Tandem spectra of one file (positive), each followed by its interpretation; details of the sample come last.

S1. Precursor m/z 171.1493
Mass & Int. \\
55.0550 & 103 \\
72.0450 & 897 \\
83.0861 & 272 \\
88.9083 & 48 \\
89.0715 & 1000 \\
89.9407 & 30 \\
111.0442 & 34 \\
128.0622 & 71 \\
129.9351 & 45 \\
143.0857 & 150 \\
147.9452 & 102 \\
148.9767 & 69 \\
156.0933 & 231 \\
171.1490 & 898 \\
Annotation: [M+H]+ of C9H18N2O; best candidate, uncertain: 3-Cyclohexyl-1,1-dimethylurea, CN(C)C(=O)NC1CCCCC1. Retention time: 322 s.
Peak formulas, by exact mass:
- 171.1490: precursor
- 89.0715: C3H9N2O+ (C6H10 lost)
- 83.0861: C6H11+ (C3H8N2O lost)
- 72.0450: C3H6NO+ (C6H13N lost)
- 55.0550: C4H7+ (C5H12N2O lost)
Structure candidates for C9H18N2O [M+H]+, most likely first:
- 3-Cyclohexyl-1,1-dimethylurea, CN(C)C(=O)NC1CCCCC1 (0.54)
- none of these (0.46)

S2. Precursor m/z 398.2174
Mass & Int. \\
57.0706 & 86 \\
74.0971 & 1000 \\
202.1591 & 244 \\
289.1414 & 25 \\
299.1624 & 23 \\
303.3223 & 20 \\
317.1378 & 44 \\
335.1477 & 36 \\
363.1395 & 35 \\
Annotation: Tentative composition C20H32NO7+. This ion alone may not settle the call. Retention time: 315 s.
Peak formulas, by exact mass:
- 202.1591: C14H20N+ (C6H12O7 lost)
- 74.0971: C4H12N+
- 57.0706: C4H9+

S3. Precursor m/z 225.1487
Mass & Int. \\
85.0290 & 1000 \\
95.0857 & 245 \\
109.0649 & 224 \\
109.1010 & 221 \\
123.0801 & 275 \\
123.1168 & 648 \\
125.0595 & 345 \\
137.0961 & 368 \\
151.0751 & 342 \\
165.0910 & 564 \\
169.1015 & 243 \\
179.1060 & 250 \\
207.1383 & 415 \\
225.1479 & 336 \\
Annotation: Likely formula C13H20O3 ([M+H]+, ion C13H21O3+). Retention time: 309 s.
Peak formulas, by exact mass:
- 225.1479: precursor
- 207.1383: C13H19O2+ (H2O lost)
- 165.0910: C10H13O2+ (C3H8O lost)
- 151.0751: C9H11O2+ (C4H10O lost)
- 137.0961: C9H13O+ (C4H8O2 lost)
- 125.0595: C7H9O2+ (C6H12O lost)
- 123.1168: C9H15+ (C4H6O3 lost)
- 123.0801: C8H11O+ (C5H10O2 lost)
- 109.1010: C8H13+ (C5H8O3 lost)
- 109.0649: C7H9O+ (C6H12O2 lost)
- 95.0857: C7H11+ (C6H10O3 lost)
- 85.0290: C4H5O2+ (C9H16O lost)

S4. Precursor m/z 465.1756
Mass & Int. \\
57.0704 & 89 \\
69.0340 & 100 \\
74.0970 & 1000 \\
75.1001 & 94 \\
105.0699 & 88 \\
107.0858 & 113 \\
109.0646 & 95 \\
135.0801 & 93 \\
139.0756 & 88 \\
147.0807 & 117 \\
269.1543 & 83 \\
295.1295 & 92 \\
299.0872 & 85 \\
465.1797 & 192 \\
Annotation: Small ions: 109.0646 C7H9O+, 107.0858 C8H11+, 105.0699 C8H9+, 74.0970 C4H12N+, 69.0340 C4H5O+, 57.0704 C4H9+. Retention time: 309 s.

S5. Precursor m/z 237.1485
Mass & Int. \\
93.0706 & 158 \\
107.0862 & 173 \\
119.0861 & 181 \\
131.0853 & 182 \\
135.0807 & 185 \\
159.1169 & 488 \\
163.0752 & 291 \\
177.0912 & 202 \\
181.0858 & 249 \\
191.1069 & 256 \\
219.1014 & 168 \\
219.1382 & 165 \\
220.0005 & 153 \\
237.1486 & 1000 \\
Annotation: Likely formula C14H20O3 ([M+H]+, ion C14H21O3+). Retention time: 327 s.
Peak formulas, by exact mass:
- 237.1486: precursor
- 219.1382: C14H19O2+ (H2O lost)
- 191.1069: C12H15O2+ (C2H6O lost)
- 181.0858: C10H13O3+ (C4H8 lost)
- 177.0912: C11H13O2+ (C3H8O lost)
- 163.0752: C10H11O2+ (C4H10O lost)
- 159.1169: C12H15+ (C2H6O3 lost)
- 135.0807: C9H11O+ (C5H10O2 lost)
- 131.0853: C10H11+ (C4H10O3 lost)
- 119.0861: C9H11+ (C5H10O3 lost)
- 107.0862: C8H11+ (C6H10O3 lost)
- 93.0706: C7H9+ (C7H12O3 lost)

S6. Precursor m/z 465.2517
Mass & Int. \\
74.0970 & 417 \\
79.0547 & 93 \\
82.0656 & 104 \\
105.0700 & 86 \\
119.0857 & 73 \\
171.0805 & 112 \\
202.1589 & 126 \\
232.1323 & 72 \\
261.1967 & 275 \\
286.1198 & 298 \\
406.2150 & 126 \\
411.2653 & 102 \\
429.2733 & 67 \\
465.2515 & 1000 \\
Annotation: Small ions: 171.0805 C12H11O+, 119.0857 C9H11+, 105.0700 C8H9+, 82.0656 C5H8N+, 79.0547 C6H7+, 74.0970 C4H12N+. Retention time: 305 s.

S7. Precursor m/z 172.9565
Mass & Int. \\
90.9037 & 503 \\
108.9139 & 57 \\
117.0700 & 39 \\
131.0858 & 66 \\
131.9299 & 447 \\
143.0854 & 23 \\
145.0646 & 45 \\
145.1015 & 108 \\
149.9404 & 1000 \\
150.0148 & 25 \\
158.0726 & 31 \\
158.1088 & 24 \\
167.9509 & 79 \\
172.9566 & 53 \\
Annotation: Likely inorganic or metal-containing ion. Retention time: 321 s.

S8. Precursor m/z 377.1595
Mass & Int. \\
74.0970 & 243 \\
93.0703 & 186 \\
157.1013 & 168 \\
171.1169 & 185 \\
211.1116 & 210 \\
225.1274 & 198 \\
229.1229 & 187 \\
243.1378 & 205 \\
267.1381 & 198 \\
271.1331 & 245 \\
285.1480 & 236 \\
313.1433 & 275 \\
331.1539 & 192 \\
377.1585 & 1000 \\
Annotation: Composition C20H25O7+; not identified further. Retention time: 324 s.
Peak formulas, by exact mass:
- 377.1585: precursor
- 271.1331: C17H19O3+ (C3H6O4 lost)
- 267.1381: C18H19O2+ (C2H6O5 lost)
- 243.1378: C16H19O2+ (C4H6O5 lost)
- 229.1229: C15H17O2+ (C5H8O5 lost)
- 225.1274: C16H17O+ (C4H8O6 lost)
- 211.1116: C15H15O+ (C5H10O6 lost)
- 171.1169: C13H15+
- 157.1013: C12H13+
- 93.0703: C7H9+

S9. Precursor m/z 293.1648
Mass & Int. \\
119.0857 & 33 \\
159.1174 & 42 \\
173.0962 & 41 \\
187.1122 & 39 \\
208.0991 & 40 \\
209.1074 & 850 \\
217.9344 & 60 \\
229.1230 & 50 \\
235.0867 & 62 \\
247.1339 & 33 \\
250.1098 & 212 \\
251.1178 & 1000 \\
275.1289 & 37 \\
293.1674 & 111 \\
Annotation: Tentative composition C19H21N2O+. Retention time: 293 s.
Peak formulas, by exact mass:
- 293.1674: precursor
- 251.1178: C16H15N2O+ (C3H6 lost)
- 250.1098: C16H14N2O+•
- 235.0867: C15H11N2O+ (C4H10 lost)
- 209.1074: C14H13N2+ (C5H8O lost)
- 173.0962: C12H13O+ (C7H8N2 lost)
- 159.1174: C12H15+ (C7H6N2O lost)

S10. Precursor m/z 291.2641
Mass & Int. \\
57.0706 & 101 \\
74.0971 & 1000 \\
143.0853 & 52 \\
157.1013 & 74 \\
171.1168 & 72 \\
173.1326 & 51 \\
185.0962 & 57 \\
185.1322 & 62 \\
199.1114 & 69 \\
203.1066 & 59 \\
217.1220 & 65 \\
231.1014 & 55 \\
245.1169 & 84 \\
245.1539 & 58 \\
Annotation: Small ions: 74.0971 C4H12N+. Retention time: 302 s.

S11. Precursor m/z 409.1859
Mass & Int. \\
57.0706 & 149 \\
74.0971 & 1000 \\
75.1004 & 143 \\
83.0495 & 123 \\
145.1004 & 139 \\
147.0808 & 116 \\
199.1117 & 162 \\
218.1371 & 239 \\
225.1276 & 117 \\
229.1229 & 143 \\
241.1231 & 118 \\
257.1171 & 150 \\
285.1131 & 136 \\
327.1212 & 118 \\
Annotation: Tentative composition C21H29O8+. Retention time: 303 s.

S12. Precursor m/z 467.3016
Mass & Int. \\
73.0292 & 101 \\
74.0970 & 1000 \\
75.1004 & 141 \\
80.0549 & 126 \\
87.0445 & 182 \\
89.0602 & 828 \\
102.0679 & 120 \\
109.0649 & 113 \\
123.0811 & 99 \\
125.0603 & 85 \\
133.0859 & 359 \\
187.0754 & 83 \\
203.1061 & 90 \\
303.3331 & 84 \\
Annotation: Small ions: 133.0859 C6H13O3+, 125.0603 C7H9O2+, 123.0811 C8H11O+, 109.0649 C7H9O+, 89.0602 C4H9O2+, 87.0445 C4H7O2+, 74.0970 C4H12N+. Possible markers: 133.0859 (polyethylene glycol unit), 89.0602 (polyethylene glycol unit). Retention time: 285 s.

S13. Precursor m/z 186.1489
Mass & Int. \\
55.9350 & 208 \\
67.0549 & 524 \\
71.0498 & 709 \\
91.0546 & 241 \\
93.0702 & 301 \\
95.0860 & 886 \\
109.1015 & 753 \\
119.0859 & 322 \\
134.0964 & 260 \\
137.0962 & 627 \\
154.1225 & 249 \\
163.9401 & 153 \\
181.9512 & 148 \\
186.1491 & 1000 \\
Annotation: Likely formula C10H19NO2 ([M+H]+, ion C10H20NO2+). Retention time: 302 s.
Peak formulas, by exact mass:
- 186.1491: precursor
- 154.1225: C9H16NO+ (CH4O lost)
- 137.0962: C9H13O+ (CH7NO lost)
- 134.0964: C9H12N+ (CH8O2 lost)
- 119.0859: C9H11+ (CH9NO2 lost)
- 109.1015: C8H13+ (C2H7NO2 lost)
- 95.0860: C7H11+ (C3H9NO2 lost)
- 93.0702: C7H9+ (C3H11NO2 lost)
- 91.0546: C7H7+ (C3H13NO2 lost)
- 71.0498: C4H7O+ (C6H13NO lost)
- 67.0549: C5H7+ (C5H13NO2 lost)

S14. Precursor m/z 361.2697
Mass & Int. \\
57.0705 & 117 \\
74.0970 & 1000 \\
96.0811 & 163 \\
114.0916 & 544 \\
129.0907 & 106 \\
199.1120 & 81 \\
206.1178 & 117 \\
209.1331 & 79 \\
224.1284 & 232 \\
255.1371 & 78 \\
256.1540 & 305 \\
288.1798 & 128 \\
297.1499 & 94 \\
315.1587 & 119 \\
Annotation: Small ions: 114.0916 C6H12NO+, 96.0811 C6H10N+, 74.0970 C4H12N+, 57.0705 C4H9+. Retention time: 327 s.

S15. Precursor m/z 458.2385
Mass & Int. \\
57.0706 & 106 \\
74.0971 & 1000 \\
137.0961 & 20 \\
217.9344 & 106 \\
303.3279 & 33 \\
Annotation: Tentative composition C22H36NO9+. This ion alone may not settle the call. Retention time: 323 s.
Peak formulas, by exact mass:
- 74.0971: C4H12N+
- 57.0706: C4H9+

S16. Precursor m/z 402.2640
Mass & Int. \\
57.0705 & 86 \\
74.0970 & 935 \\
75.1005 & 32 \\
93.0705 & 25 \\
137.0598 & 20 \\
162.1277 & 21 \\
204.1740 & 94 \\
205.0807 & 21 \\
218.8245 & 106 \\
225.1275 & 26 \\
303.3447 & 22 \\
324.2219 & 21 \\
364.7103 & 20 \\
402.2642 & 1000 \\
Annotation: Tentative composition C24H36NO4+. Retention time: 306 s.
Peak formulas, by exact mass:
- 402.2642: precursor
- 74.0970: C4H12N+
- 57.0705: C4H9+

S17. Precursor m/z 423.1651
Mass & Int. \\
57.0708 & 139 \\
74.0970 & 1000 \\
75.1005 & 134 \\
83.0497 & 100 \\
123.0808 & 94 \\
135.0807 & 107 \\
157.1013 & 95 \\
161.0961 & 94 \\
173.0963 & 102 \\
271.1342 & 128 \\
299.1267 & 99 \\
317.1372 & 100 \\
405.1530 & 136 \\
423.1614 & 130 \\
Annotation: Tentative composition C21H27O9+. This scan alone may not settle the call. Much of the strong signal is not assigned to this ion. Retention time: 331 s.

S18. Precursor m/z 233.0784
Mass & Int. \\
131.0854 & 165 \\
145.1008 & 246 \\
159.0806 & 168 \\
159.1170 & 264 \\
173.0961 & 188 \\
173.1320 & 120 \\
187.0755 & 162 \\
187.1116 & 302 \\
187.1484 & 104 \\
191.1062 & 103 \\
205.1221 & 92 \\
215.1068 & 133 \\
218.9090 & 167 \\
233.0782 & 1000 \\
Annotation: Likely formula C11H14O4 ([M+Na]+, ion C11H14NaO4+). Retention time: 297 s.

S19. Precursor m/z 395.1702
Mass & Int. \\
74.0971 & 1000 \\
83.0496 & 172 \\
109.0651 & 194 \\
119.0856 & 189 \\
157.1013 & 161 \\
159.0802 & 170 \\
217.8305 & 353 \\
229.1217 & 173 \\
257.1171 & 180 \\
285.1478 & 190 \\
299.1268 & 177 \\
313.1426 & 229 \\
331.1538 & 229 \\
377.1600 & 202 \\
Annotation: Likely formula C20H26O8 ([M+H]+, ion C20H27O8+). Retention time: 311 s.
Peak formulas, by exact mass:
- 377.1600: C20H25O7+ (H2O lost)
- 257.1171: C16H17O3+ (C4H10O5 lost)
- 159.0802: C11H11O+
- 157.1013: C12H13+
- 119.0856: C9H11+
- 109.0651: C7H9O+
- 83.0496: C5H7O+
Structure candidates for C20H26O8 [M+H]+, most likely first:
- Glaucarubolone, CC1=CC(=O)C(O)C2(C)C1CC1OC(=O)C(O)C3C(C)C(O)C4(O)OCC13C42 (0.10)
- CC1COC2C1C13OC4OC(=O)CC45C(C(C)(C)C)C(O)C(OC1=O)C35C2O (0.04)
- CC1COC2C(O)C34C5CC(C(C)(C)C)C36CC(=O)OC6OC4(C(=O)O5)C12O (0.03)
- none of these (0.83)

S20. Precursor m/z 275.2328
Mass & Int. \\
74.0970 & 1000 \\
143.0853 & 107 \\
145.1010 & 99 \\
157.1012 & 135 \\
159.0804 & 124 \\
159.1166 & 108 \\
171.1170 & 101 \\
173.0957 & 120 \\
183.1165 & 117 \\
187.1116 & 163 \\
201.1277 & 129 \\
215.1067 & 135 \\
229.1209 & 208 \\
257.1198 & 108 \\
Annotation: Small ions: 74.0970 C4H12N+. Retention time: 290 s.

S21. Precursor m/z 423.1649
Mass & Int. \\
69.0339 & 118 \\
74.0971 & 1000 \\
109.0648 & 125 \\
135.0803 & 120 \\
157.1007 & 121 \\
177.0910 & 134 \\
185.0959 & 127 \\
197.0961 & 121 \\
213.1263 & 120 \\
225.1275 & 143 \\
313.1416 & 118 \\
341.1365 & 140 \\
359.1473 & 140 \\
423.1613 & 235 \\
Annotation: Tentative composition C21H27O9+. Retention time: 303 s.
Peak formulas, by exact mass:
- 423.1613: precursor
- 225.1275: C16H17O+ (C5H10O8 lost)
- 197.0961: C14H13O+
- 185.0959: C13H13O+
- 177.0910: C11H13O2+
- 157.1007: C12H13+
- 135.0803: C9H11O+
- 109.0648: C7H9O+
- 69.0339: C4H5O+
Structure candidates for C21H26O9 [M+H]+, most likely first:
- CC(=O)OCC12C(C=C(C)C(=O)C1OC(C)=O)OC1C(OC(C)=O)CC2(C)C12CO2 (0.14)
- none of these (0.86)

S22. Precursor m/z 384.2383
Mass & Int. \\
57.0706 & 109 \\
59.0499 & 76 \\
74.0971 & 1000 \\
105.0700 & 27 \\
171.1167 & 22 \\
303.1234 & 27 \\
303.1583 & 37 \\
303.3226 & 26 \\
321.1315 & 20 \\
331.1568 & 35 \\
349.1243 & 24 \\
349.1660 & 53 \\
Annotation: Tentative composition C20H34NO6+. Retention time: 319 s.
Peak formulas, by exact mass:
- 74.0971: C4H12N+
- 59.0499: C3H7O+
- 57.0706: C4H9+

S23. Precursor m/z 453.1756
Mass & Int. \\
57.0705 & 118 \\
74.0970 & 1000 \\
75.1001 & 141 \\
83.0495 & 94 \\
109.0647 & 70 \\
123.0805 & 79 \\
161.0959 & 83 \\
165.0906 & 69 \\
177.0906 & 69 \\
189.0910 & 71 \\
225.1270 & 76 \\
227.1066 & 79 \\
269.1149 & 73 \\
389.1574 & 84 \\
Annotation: Tentative composition C22H29O10+. This ion alone may not settle the call. Much of the strong signal is not assigned to this ion. Retention time: 298 s.

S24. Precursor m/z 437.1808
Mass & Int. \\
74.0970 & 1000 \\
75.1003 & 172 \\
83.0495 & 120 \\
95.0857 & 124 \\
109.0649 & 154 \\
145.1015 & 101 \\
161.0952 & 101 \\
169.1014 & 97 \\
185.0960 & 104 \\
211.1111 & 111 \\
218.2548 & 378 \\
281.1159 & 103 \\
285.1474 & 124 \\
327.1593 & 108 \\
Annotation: Tentative composition C22H29O9+. Much of the strong signal is not assigned to this ion. Retention time: 313 s.

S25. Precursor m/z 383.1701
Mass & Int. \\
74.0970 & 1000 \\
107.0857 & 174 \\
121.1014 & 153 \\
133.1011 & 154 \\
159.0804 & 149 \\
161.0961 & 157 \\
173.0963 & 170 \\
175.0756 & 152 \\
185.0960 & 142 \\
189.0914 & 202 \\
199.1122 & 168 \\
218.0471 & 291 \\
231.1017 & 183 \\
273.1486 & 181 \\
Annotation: Likely formula C19H26O8 ([M+H]+, ion C19H27O8+). Retention time: 304 s.
Peak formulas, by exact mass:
- 273.1486: C17H21O3+ (C2H6O5 lost)
- 231.1017: C14H15O3+ (C5H12O5 lost)
- 199.1122: C14H15O+ (C5H12O7 lost)
- 189.0914: C12H13O2+ (C7H14O6 lost)
- 185.0960: C13H13O+ (C6H14O7 lost)
- 175.0756: C11H11O2+
- 173.0963: C12H13O+
- 161.0961: C11H13O+
- 159.0804: C11H11O+
- 133.1011: C10H13+
- 121.1014: C9H13+
- 107.0857: C8H11+

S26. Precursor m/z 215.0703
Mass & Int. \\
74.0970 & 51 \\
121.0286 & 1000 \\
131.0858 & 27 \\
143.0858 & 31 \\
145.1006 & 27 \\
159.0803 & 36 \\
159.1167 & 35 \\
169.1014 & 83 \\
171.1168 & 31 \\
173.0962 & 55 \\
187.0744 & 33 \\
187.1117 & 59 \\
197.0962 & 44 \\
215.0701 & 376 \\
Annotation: Likely formula C13H10O3 ([M+H]+, ion C13H11O3+). This scan alone may not settle the call. Retention time: 311 s.
Peak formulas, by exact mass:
- 215.0701: precursor
- 121.0286: C7H5O2+ (C6H6O lost)
Structure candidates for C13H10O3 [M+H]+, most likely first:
- Phenyl salicylate, O=C(Oc1ccccc1)c1ccccc1O (0.13)
- 4,4'-Dihydroxybenzophenone, O=C(c1ccc(O)cc1)c1ccc(O)cc1 (0.04)
- none of these (0.83)

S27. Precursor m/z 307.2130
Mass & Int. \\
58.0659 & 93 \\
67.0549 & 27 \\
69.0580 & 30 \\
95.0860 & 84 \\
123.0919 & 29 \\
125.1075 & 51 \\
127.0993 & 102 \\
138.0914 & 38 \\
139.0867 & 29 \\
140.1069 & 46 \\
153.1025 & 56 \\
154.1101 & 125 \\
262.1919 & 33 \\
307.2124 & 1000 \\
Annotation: Possibly a dimer of the ion at 154.1101. Mass differences fit CH3NO to 262.1919. Small ions: 153.1025 C8H13N2O+, 140.1069 C8H14NO+, 139.0867 C7H11N2O+, 138.0914 C8H12NO+, 125.1075 C7H13N2+, 123.0919 C7H11N2+, 95.0860 C7H11+, 67.0549 C5H7+. Retention time: 305 s.

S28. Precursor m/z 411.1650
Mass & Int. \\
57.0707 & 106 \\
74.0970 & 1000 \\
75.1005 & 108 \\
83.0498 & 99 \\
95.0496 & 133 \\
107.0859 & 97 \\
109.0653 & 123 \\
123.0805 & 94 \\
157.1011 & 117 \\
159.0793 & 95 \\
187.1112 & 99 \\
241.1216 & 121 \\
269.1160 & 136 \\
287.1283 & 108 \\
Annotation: Likely formula C20H26O9 ([M+H]+, ion C20H27O9+). Much of the strong signal is not assigned to this ion. Retention time: 287 s.

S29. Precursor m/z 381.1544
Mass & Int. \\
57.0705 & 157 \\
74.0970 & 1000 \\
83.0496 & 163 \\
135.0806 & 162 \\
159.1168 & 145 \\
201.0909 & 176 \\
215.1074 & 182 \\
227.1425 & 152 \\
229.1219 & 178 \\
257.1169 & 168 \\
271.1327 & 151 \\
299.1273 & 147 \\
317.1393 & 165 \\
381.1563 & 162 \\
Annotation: Likely formula C19H24O8 ([M+H]+, ion C19H25O8+). Retention time: 328 s.
Peak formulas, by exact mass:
- 381.1563: precursor
- 317.1393: C18H21O5+ (CH2O2 + H2O lost)
- 215.1074: C14H15O2+ (C5H10O6 lost)
- 201.0909: C13H13O2+ (C6H12O6 lost)
- 159.1168: C12H15+
- 135.0806: C9H11O+
- 83.0496: C5H7O+
- 57.0705: C4H9+

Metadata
Source given for the study: environmental samples
Instrument: Q Exactive
Preparation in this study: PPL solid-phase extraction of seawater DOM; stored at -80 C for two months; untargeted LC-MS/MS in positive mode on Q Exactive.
This injection: material: seawater dissolved organic matter (PPL extract); setting: CTD cast seawater; method: LC-MS/MS positive mode, Q Exactive
Study: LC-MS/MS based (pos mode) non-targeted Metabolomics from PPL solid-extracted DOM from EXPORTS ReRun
